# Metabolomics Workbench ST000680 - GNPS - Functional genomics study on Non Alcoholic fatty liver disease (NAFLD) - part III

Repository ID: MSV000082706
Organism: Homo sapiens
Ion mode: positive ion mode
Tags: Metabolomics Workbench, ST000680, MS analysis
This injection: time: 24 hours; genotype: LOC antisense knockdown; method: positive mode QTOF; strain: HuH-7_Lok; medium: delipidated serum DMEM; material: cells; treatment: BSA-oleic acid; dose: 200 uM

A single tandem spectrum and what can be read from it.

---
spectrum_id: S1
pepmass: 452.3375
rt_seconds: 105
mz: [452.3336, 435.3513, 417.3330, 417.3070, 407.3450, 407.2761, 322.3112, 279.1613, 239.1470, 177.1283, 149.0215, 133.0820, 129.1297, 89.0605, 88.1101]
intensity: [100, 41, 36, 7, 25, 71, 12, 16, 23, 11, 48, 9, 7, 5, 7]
Ion formula probably C26H46NO5+. This spectrum alone may not be enough to confirm it.
